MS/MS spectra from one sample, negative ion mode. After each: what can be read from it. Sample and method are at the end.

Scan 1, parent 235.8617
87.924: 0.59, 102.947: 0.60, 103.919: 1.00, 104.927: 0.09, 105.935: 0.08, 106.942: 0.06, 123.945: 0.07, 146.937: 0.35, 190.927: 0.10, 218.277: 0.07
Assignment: Reads as inorganic or metal-containing ion. The spectrum may be mixed. It comes off at 4.0 min. Collision energy 40.

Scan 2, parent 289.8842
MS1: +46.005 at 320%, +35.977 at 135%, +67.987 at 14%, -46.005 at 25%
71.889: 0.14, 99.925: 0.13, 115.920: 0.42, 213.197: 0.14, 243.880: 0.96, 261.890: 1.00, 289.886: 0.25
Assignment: Reads as inorganic or metal-containing ion. It comes off at 4.0 min. Collision energy 40.

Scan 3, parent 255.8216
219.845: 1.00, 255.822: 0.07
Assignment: Reads as inorganic or metal-containing ion. It comes off at 4.0 min. Collision energy 40.

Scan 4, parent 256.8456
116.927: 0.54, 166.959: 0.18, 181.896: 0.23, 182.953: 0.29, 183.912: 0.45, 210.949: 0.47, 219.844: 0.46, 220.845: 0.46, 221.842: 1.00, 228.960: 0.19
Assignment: Reads as inorganic or metal-containing ion. The spectrum may be mixed. It comes off at 4.0 min. Collision energy 40.

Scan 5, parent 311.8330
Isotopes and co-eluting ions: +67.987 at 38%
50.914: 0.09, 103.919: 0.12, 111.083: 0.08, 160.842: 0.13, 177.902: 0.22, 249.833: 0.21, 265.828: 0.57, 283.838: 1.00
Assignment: Reads as inorganic or metal-containing ion. It comes off at 4.0 min. Collision energy 40.

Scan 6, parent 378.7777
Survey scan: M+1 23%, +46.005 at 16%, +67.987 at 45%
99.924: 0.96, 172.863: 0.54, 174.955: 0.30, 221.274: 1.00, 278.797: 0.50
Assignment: Reads as inorganic or metal-containing ion. It comes off at 4.0 min. Collision energy 40.

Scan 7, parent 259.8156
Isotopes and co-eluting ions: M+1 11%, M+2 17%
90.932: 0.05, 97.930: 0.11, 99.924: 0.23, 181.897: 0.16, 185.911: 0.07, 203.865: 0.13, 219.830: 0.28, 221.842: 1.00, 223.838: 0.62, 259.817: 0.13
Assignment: Reads as inorganic or metal-containing ion. It comes off at 4.0 min. Collision energy 40.

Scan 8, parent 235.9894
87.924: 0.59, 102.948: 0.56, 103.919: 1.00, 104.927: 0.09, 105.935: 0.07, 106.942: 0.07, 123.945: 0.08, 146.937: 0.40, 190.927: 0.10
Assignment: Reads as inorganic or metal-containing ion. The spectrum may be mixed. It comes off at 4.0 min. Collision energy 40.

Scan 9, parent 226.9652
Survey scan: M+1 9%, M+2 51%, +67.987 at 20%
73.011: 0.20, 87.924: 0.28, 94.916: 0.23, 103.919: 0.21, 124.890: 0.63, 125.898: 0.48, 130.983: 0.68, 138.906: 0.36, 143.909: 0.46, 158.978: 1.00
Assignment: Reads as inorganic or metal-containing ion. It comes off at 4.0 min. Collision energy 40.

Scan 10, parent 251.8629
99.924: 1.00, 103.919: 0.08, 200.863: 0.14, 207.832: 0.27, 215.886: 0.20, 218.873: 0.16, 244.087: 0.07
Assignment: Reads as inorganic or metal-containing ion. The spectrum may be mixed. It comes off at 4.0 min. Collision energy 40.

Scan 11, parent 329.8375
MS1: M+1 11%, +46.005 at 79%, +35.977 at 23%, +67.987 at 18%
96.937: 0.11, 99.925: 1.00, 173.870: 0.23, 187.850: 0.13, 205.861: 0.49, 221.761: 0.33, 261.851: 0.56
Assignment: Reads as inorganic or metal-containing ion. It comes off at 4.0 min. Collision energy 40.

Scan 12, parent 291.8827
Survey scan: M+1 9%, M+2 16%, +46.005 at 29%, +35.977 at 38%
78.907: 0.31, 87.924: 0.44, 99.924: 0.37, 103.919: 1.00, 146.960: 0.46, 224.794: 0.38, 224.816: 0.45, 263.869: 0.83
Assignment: Reads as inorganic or metal-containing ion. It comes off at 4.0 min. Collision energy 40.

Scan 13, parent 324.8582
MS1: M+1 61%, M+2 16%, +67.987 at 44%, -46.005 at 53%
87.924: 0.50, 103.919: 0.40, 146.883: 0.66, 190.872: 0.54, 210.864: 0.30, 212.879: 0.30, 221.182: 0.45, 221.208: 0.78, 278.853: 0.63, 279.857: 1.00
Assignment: Reads as inorganic or metal-containing ion. It comes off at 4.0 min. Collision energy 40.

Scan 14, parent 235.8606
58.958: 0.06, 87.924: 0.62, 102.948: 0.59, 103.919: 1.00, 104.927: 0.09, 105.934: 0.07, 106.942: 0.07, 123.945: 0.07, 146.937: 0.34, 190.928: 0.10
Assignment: Reads as inorganic or metal-containing ion. The spectrum may be mixed. It comes off at 4.0 min. Collision energy 40.

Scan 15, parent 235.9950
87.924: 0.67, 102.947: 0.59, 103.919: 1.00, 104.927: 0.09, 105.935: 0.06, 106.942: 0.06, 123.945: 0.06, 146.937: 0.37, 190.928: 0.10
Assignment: Reads as inorganic or metal-containing ion. The spectrum may be mixed. It comes off at 4.0 min. Collision energy 40.

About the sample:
Source: Edwardsiella tarda
Acquired on: Agilent 6470A
Run details: material: Bacterial cells; strain: ATCC 15947; treatment: control (no arginine); medium: M9 minimal medium; time: 5 h; sample source: Wild-type
Study: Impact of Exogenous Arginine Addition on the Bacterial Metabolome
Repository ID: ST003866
